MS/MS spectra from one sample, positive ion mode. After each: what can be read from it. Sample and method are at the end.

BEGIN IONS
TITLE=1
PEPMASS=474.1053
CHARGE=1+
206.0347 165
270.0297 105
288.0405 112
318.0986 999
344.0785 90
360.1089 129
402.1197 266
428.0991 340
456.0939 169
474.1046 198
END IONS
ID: Reads as metal adduct ion. Estimated probability 0.58. Elutes at 214 s.

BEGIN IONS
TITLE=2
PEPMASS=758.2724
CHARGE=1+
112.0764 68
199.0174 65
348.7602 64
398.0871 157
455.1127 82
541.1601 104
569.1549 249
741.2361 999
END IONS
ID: Candidate ion formulas, none certain: C30H48NO21+ (score 0.60, explains 92%). Assuming C30H48NO21+: fragments: 569.1549 C18H33O20+, 541.1601 C17H33O19+, 398.0871 C20H16NO8+. Elutes at 245 s.

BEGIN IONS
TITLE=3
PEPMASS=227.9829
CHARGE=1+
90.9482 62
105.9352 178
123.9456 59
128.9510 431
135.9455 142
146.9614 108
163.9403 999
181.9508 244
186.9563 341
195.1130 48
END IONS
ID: Reads as inorganic or metal-containing ion. Estimated probability 0.80. Elutes at 173 s.

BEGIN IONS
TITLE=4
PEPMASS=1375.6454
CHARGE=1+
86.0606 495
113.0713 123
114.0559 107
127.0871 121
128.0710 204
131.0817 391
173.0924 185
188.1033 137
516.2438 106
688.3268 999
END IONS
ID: The ion at 688.3268 would be the monomer if this is a proton-bound dimer. Low-mass fragments fit 173.0924 C7H13N2O3+, 131.0817 C5H11N2O2+, 128.0710 C6H10NO2+, 127.0871 C6H11N2O+, 114.0559 C5H8NO2+, 113.0713 C5H9N2O+, 86.0606 C4H8NO+. Elutes at 244 s.

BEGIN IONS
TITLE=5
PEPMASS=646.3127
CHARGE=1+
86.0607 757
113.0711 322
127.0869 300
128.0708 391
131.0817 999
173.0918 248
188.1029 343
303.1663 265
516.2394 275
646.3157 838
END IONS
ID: Tentative composition C25H44N9O11+. Estimated probability 0.69. Elutes at 238 s.
Annotated peaks: 86.0607 C4H8NO+; 113.0711 C5H9N2O+; 127.0869 C6H11N2O+; 128.0708 C6H10NO2+; 131.0817 C5H11N2O2+; 173.0918 C7H13N2O3+; 188.1029 C7H14N3O3+; 303.1663 C12H23N4O5+; 646.3157 C25H44N9O11+ precursor

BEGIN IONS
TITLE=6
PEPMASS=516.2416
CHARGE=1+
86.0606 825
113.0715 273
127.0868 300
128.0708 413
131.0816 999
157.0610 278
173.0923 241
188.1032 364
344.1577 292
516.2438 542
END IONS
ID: Tentative composition C20H34N7O9+. Estimated probability 0.65. Elutes at 237 s.
Annotated peaks: 86.0606 C4H8NO+; 113.0715 C5H9N2O+; 127.0868 C6H11N2O+; 128.0708 C6H10NO2+; 131.0816 C5H11N2O2+; 157.0610 C6H9N2O3+; 173.0923 C7H13N2O3+; 188.1032 C7H14N3O3+; 344.1577 C13H22N5O6+; 516.2438 C20H34N7O9+ precursor
Chance of each structure for C20H33N7O9 [M+H]+: CC(=O)N(O)CCCC1NC(=O)CNC(=O)CNC(=O)CNC(=O)C(CCCN(O)C(C)=O)NC1=O (in silico) 0.11; something else 0.89

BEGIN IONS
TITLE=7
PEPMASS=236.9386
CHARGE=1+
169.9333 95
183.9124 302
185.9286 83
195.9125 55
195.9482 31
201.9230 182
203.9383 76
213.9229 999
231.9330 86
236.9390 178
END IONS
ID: Reads as inorganic or metal-containing ion. Estimated probability 0.80. Elutes at 165 s.

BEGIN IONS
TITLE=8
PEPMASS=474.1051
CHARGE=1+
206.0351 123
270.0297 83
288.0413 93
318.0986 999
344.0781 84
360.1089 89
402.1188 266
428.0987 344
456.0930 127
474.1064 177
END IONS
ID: Reads as metal adduct ion. Estimated probability 0.58. Elutes at 219 s.

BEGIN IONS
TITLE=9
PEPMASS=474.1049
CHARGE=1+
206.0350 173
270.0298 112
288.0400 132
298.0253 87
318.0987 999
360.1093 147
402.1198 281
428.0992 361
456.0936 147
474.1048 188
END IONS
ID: Reads as metal adduct ion. Estimated probability 0.58. Elutes at 193 s.

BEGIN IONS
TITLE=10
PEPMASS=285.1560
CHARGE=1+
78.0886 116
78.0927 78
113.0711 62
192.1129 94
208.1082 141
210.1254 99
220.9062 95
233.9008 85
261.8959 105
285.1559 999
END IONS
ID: Tentative composition C12H21N4O4+. A better scan would help confirm this. Elutes at 182 s.

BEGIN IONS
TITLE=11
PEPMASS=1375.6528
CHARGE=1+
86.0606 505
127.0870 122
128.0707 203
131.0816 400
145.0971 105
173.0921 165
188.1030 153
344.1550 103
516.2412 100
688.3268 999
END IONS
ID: Low-mass fragments fit 173.0921 C7H13N2O3+, 145.0971 C6H13N2O2+, 131.0816 C5H11N2O2+, 127.0870 C6H11N2O+, 86.0606 C4H8NO+. Elutes at 244 s.

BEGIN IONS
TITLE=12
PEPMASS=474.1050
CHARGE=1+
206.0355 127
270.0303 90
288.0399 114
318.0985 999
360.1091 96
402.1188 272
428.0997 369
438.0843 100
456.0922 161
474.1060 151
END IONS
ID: Reads as metal adduct ion. Estimated probability 0.58. Elutes at 188 s.

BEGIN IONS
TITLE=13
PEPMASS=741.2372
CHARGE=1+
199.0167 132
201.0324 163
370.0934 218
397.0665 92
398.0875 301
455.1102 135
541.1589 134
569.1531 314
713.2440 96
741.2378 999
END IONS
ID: Neutral losses: CO to 713.2440. Elutes at 246 s.

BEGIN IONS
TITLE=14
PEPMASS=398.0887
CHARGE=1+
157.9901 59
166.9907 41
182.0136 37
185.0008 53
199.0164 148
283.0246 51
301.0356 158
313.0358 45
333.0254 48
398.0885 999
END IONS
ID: No confident match or formula. Elutes at 188 s.

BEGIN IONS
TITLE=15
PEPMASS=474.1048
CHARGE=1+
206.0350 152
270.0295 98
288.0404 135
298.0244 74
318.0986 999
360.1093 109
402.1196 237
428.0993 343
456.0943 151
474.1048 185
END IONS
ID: Reads as metal adduct ion. Estimated probability 0.58. Elutes at 198 s.

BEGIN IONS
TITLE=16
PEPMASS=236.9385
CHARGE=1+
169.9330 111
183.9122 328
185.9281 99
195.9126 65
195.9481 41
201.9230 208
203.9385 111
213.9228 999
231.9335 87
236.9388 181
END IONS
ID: Reads as inorganic or metal-containing ion. Estimated probability 0.80. Elutes at 179 s.

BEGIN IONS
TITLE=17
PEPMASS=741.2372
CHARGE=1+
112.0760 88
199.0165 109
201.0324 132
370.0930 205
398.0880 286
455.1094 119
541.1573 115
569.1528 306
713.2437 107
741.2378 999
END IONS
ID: Neutral losses: CO to 713.2437. Low-mass fragments fit 112.0760 C6H10NO+. Elutes at 241 s.

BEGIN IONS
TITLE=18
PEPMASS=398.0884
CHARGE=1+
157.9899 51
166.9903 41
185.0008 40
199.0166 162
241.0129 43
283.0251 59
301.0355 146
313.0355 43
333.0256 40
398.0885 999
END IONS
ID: No confident match or formula. Elutes at 167 s.

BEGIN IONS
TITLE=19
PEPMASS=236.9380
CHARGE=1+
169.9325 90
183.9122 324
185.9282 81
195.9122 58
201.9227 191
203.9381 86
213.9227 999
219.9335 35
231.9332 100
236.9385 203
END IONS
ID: Reads as inorganic or metal-containing ion. Estimated probability 0.80. Elutes at 170 s.

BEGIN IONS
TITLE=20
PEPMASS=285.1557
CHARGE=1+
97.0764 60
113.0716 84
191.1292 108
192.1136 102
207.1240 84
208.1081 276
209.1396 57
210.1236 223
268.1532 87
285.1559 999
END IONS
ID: Tentative composition C12H21N4O4+. Estimated probability 0.71. Elutes at 166 s.
Annotated peaks: 97.0764 C5H9N2+; 113.0716 C5H9N2O+; 191.1292 C10H15N4+; 192.1136 C10H14N3O+; 207.1240 C10H15N4O+; 208.1081 C10H14N3O2+; 209.1396 C10H17N4O+; 210.1236 C10H16N3O2+; 268.1532 C12H20N4O3+•; 285.1559 C12H21N4O4+ precursor

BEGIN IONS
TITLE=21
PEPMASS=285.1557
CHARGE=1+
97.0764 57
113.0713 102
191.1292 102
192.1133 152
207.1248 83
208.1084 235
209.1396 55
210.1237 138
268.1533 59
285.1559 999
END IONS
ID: Tentative composition C12H21N4O4+. Estimated probability 0.71. Elutes at 177 s.
Annotated peaks: 97.0764 C5H9N2+; 113.0713 C5H9N2O+; 191.1292 C10H15N4+; 192.1133 C10H14N3O+; 207.1248 C10H15N4O+; 208.1084 C10H14N3O2+; 209.1396 C10H17N4O+; 210.1237 C10H16N3O2+; 268.1533 C12H20N4O3+•; 285.1559 C12H21N4O4+ precursor

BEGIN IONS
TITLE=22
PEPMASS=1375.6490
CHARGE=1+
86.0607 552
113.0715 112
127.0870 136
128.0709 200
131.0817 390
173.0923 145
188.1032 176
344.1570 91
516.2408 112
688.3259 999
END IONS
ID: The ion at 688.3259 would be the monomer if this is a proton-bound dimer. Low-mass fragments fit 173.0923 C7H13N2O3+, 131.0817 C5H11N2O2+, 128.0709 C6H10NO2+, 127.0870 C6H11N2O+, 113.0715 C5H9N2O+, 86.0607 C4H8NO+. Elutes at 246 s.

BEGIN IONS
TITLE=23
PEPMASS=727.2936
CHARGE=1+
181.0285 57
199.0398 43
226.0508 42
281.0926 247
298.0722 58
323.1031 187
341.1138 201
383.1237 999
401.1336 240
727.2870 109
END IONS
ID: Candidate ion formulas, none certain: C33H47N2O16+ (score 0.13, explains 96%). Elutes at 172 s.

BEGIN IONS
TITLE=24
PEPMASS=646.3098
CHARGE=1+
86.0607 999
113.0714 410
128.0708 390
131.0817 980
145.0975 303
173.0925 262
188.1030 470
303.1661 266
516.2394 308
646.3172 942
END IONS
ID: Low-mass fragments fit 173.0925 C7H13N2O3+, 145.0975 C6H13N2O2+, 131.0817 C5H11N2O2+, 128.0708 C6H10NO2+, 113.0714 C5H9N2O+, 86.0607 C4H8NO+. Elutes at 245 s.

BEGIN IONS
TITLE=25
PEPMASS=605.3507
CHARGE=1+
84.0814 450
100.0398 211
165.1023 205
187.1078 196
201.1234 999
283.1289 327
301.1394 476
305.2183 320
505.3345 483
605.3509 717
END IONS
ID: Tentatively NCCCCN(O)C(=O)CCC(=O)NCCCCCN(O)C(=O)CCC(=O)NCCCCCN(O)C(=O)CCC(=O)O or a related isomer (C26H48N6O10, [M+H]+). Likely class: Fatty Acyls. Estimated probability 0.52. Elutes at 254 s.
Annotated peaks: 84.0814 C5H10N+; 100.0398 C4H6NO2+; 165.1023 C9H13N2O+; 187.1078 C8H15N2O3+; 201.1234 C9H17N2O3+; 283.1289 C13H19N2O5+; 301.1394 C13H21N2O6+; 305.2183 C13H29N4O4+; 505.3345 C22H45N6O7+; 605.3509 C26H49N6O10+ precursor
Chance of each structure for C26H48N6O10 [M+H]+: NCCCCN(O)C(=O)CCC(=O)NCCCCCN(O)C(=O)CCC(=O)NCCCCCN(O)C(=O)CCC(=O)O 0.28; NCCCCCN(O)C(=O)CCC(=O)NCCCCCN(O)C(=O)CCC(=O)NCCCCN(O)C(=O)CCC(=O)O 0.24; NCCCCCN(O)C(=O)CCC(=O)NCCCCN(O)C(=O)CCC(=O)NCCCCCN(O)C(=O)CCC(=O)O 0.06; something else 0.42

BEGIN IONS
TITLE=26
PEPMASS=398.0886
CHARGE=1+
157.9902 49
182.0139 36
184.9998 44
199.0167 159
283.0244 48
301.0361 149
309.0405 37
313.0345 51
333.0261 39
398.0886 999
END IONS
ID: No confident match or formula. Elutes at 193 s.

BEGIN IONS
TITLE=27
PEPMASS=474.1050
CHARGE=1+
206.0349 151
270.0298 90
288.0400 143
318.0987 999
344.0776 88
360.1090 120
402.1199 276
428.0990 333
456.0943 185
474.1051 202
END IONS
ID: Reads as metal adduct ion. Estimated probability 0.58. Elutes at 209 s.

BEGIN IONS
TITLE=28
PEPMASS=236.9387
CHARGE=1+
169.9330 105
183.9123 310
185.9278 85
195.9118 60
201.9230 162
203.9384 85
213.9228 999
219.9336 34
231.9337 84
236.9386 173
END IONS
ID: Reads as inorganic or metal-containing ion. Estimated probability 0.80. Elutes at 184 s.

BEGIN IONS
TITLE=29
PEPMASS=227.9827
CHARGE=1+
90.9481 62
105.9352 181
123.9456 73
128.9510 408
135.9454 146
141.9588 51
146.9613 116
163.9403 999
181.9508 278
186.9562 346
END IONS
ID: Reads as inorganic or metal-containing ion. Estimated probability 0.80. Elutes at 180 s.

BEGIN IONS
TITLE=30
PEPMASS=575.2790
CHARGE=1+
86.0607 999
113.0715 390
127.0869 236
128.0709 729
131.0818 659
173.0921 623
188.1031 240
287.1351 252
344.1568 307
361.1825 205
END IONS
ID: Candidate ion formulas, none certain: C21H43N4O14+ (score 0.13, explains 100%). Low-mass fragments fit 173.0921 C7H13N2O3+, 131.0818 C5H11N2O2+, 128.0709 C6H10NO2+, 127.0869 C6H11N2O+, 113.0715 C5H9N2O+, 86.0607 C4H8NO+. Elutes at 240 s.

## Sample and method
Acquired on: Q Exactive
Run details: treatment: no iron added; material: siderophore standard mixture; run type: standard
Data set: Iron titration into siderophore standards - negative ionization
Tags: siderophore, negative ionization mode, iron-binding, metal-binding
